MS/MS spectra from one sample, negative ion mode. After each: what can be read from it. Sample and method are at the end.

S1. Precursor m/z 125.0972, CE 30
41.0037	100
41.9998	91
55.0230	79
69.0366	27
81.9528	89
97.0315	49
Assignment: Ion C8H13O-, likely [M-H]- of C8H14O; structure open. Some main peaks are unassigned, so the spectrum may be mixed. The spectrum may be mixed. Retention time: 1.7 min.

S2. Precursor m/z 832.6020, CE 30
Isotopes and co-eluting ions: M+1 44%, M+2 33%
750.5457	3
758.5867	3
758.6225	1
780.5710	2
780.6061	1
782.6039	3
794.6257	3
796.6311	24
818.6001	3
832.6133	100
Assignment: Tentatively the lipid HexCer 40:2;O3 (C46H87NO9, [M+Cl]-). Another ion of the same compound would help confirm this. Retention time: 1.8 min.
Assigned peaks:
  m/z 750.5457 C44H77ClNO6-
  m/z 796.6311 C46H86NO9-
  m/z 832.6133 C46H87ClNO9- (precursor)

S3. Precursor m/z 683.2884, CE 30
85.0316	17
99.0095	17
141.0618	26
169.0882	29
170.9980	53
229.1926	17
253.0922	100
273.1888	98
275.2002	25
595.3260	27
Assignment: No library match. No formula scored well. Low-mass fragments fit 99.0095 C4H3O3-. The spectrum may be mixed. Retention time: 1.8 min.

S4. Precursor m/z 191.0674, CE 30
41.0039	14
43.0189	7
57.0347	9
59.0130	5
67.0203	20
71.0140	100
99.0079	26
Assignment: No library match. No formula scored well. Low-mass fragments fit 99.0079 C4H3O3-, 71.0140 C3H3O2-, 57.0347 C3H5O-, 43.0189 C2H3O-, 41.0039 C2HO-. The spectrum may be mixed. Retention time: 1.7 min.

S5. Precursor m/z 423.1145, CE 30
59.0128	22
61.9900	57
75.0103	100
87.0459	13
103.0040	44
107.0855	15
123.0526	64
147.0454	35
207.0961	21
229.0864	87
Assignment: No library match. No formula scored well. Low-mass fragments fit 103.0040 C3H3O4-, 87.0459 C4H7O2-. The spectrum may be mixed. Retention time: 1.7 min.

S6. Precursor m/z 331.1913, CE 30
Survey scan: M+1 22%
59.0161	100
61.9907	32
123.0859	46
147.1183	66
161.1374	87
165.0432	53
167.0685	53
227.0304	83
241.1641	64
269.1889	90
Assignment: Best ion formula, uncertain: C20H27O4-. Some main peaks are unassigned, so the spectrum may be mixed. Retention time: 1.8 min.

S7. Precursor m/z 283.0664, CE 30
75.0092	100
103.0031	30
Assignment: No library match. Candidate ion formulas, none certain: C9H15O10- (score 0.88, explains 88%). If right, neutral C9H16O10, [M-H]-. Assuming C9H15O10-: main product ions: 103.0031 C3H3O4-, 75.0092 C2H3O3-. The spectrum may be mixed. Retention time: 1.6 min.

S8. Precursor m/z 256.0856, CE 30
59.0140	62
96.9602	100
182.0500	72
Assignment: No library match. Candidate ion formulas, none certain: C8H18NO6S- (score 0.73, explains 88%). If right, neutral C8H19NO6S, [M-H]-. Assuming C8H18NO6S-: peaks explained: 182.0500 C5H12NO4S-, 96.9602 HO4S-, 59.0140 C2H3O2-. Retention time: 1.8 min.

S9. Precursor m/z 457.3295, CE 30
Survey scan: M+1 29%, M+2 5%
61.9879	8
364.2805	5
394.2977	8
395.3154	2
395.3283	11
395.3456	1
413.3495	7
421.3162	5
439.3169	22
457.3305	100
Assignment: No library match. Candidate ion formulas, none certain: C24H45N2O6- (score 0.39, explains 65%). Retention time: 1.8 min.

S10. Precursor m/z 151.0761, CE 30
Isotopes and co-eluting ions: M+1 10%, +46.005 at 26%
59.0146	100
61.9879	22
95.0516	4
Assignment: Best ion formula, uncertain: C9H11O2-. Retention time: 1.7 min.
Assigned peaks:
  m/z 59.0146 C2H3O2-

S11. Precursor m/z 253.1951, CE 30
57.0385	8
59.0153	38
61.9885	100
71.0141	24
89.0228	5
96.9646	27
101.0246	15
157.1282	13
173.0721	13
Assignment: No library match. No formula scored well. The spectrum may be mixed. Retention time: 1.7 min.

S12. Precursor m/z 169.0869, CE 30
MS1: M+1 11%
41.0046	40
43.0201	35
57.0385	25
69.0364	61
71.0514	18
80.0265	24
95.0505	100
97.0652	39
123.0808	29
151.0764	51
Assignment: Best ion formula, uncertain: C9H13O3-. A better scan would help confirm this. Retention time: 1.7 min.
Assigned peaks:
  m/z 80.0265 C5H4O-•
  m/z 95.0505 C6H7O-
  m/z 97.0652 C6H9O-
  m/z 123.0808 C8H11O-
  m/z 151.0764 C9H11O2-

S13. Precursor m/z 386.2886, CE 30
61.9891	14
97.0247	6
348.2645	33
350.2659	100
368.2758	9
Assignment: Best ion formula, uncertain: C17H36N7O3-. The spectrum may be mixed. Retention time: 1.6 min.
Assigned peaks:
  m/z 350.2659 C17H32N7O-
  m/z 368.2758 C17H34N7O2-

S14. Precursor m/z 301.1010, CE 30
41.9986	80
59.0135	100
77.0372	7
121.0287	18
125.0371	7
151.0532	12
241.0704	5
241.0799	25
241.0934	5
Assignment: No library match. Candidate ion formulas, none certain: C16H17N2O2S- (score 0.82, explains 67%). If right, neutral C16H18N2O2S, [M-H]-. Assuming C16H17N2O2S-: fragment formulas: 241.0799 C14H13N2S-, 241.0704 C15H13OS-, 121.0287 C7H5O2-, 59.0135 C2H3O2-, 41.9986 CNO-. The spectrum may be mixed. Retention time: 1.6 min.

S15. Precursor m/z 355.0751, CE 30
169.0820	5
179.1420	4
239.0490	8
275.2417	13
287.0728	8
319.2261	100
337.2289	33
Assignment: Ion formula C12H14F3N2O7-; adduct and structure open. Another ion of the same compound would help confirm this. Some main peaks are unassigned, so the spectrum may be mixed. The spectrum may be mixed. Retention time: 1.7 min.

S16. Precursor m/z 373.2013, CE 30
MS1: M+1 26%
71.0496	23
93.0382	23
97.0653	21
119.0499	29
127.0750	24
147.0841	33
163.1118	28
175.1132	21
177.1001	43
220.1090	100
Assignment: Best ion formula, uncertain: C20H30NaO5-. Another ion of the same compound would help confirm this. Retention time: 1.9 min.
Assigned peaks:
  m/z 71.0496 C4H7O-
  m/z 97.0653 C6H9O-
  m/z 119.0499 C8H7O-
  m/z 127.0750 C5H12NaO2-
  m/z 163.1118 C11H15O-
  m/z 175.1132 C12H15O-

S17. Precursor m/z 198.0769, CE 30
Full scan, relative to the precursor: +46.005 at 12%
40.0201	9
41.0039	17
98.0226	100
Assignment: Ion C9H12NO4-, likely [M-H]- of C9H13NO4; structure open. Some main peaks are unassigned, so the spectrum may be mixed. Retention time: 1.7 min.

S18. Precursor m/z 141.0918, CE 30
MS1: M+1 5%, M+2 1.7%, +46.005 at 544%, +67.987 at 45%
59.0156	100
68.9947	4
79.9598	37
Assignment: Best ion formula, uncertain: C8H13O2-. Possibly formed in the source. Some main peaks are unassigned, so the spectrum may be mixed. Retention time: 1.7 min.

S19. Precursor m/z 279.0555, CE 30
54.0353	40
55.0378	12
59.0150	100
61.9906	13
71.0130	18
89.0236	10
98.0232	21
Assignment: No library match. No formula scored well. Low-mass fragments fit 89.0236 C3H5O3-, 71.0130 C3H3O2-, 54.0353 C3H4N-. The spectrum may be mixed. Retention time: 1.7 min.

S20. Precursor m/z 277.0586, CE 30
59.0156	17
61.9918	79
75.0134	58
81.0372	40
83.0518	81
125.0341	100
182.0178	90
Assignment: Best ion formula, uncertain: C10H14ClN2O5-. Another ion of the same compound would help confirm this. Some main peaks are unassigned, so the spectrum may be mixed. The spectrum may be mixed. Retention time: 1.6 min.

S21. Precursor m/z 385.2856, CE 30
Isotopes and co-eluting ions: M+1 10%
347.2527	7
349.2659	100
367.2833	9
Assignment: Best ion formula, uncertain: C22H39O5-. The selected precursor is its M+2 isotope peak. Retention time: 1.5 min.

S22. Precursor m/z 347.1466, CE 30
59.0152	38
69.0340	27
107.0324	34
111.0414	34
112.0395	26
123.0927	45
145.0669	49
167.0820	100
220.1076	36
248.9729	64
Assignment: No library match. No formula scored well. Neutral losses: C6H12O6 to 167.0820. Low-mass fragments fit 123.0927 C7H11N2-, 112.0395 C5H6NO2-. The spectrum may be mixed. Retention time: 1.8 min.

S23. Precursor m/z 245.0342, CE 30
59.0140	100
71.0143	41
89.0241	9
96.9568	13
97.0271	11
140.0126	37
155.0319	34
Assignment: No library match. No formula scored well. Low-mass fragments fit 89.0241 C3H5O3-, 71.0143 C3H3O2-, 59.0140 C2H3O2-. The spectrum may be mixed. Retention time: 1.7 min.

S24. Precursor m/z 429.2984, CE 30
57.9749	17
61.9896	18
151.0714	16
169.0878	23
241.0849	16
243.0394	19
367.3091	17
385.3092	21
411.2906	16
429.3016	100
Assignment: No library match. No formula scored well. Neutral losses: CO2 to 385.3092. Low-mass fragments fit 169.0878 C9H13O3-. The spectrum may be mixed. Retention time: 1.7 min.

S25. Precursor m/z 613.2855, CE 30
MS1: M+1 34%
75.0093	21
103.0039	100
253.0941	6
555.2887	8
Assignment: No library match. No formula scored well. Low-mass fragments fit 103.0039 C3H3O4-, 75.0093 C2H3O3-. Retention time: 1.5 min.

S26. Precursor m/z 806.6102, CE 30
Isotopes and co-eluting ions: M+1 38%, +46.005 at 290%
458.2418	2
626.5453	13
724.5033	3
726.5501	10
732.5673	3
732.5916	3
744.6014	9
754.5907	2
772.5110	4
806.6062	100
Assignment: Best ion formula, uncertain: C47H85NO7P-. Another ion of the same compound would help confirm this. Retention time: 1.8 min.

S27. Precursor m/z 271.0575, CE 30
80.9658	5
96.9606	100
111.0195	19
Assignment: Reads as inorganic or metal-containing ion. The spectrum may be mixed. Retention time: 1.5 min.

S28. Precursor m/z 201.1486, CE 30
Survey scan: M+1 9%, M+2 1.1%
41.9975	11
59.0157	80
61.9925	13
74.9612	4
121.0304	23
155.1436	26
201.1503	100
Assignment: Ion formula C11H21O3-; adduct and structure open. A better scan would help confirm this. Some main peaks are unassigned, so the spectrum may be mixed. Retention time: 1.7 min.

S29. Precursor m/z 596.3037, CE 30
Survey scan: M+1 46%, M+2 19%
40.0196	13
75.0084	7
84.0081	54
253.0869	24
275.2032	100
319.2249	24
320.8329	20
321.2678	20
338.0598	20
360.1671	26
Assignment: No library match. No formula scored well. Low-mass fragments fit 75.0084 C2H3O3-, 40.0196 C2H2N-. Retention time: 1.8 min.

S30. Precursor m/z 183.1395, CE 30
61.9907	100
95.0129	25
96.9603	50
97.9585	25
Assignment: Best ion formula, uncertain: C11H19O2-. The spectrum may be mixed. Retention time: 1.8 min.

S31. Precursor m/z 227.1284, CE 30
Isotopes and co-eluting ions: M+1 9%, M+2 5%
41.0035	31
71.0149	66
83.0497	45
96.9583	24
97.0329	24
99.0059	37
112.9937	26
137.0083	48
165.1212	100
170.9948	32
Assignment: Best ion formula, uncertain: C12H19O4-. Some main peaks are unassigned, so the spectrum may be mixed. Retention time: 1.8 min.

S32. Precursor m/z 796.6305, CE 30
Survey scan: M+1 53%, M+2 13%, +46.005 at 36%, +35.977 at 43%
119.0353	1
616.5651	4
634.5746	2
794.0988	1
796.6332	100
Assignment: Ion C46H86NO9-, likely [M-H]- of C46H87NO9; structure open. Likely class: Sphingolipids. A better scan would help confirm this. Retention time: 1.8 min.
Assigned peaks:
  m/z 119.0353 C4H7O4-
  m/z 616.5651 C40H74NO3-
  m/z 634.5746 C40H76NO4-
  m/z 796.6332 C46H86NO9- (precursor)

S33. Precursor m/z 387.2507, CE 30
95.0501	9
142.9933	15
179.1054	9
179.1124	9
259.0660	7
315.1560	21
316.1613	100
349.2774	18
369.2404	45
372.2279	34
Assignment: Ion formula C22H36NaO4-; adduct and structure open. Another ion of the same compound would help confirm this. The spectrum may be mixed. Retention time: 1.6 min.

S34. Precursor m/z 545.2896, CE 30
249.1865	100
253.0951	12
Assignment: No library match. Candidate ion formulas, none certain: C26H45N2O8S- (score 0.08, explains 94%). The spectrum may be mixed. Retention time: 1.6 min.

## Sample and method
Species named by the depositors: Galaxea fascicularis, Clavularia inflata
Mass spectrometer: ABI Sciex 6600 TripleTOF
Preparation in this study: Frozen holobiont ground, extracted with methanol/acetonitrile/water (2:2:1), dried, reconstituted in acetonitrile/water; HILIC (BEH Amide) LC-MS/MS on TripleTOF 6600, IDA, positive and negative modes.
Material: whole coral holobiont
Method: HILIC, negative mode
Time: 72 h
Treatment: control (27 °C)
This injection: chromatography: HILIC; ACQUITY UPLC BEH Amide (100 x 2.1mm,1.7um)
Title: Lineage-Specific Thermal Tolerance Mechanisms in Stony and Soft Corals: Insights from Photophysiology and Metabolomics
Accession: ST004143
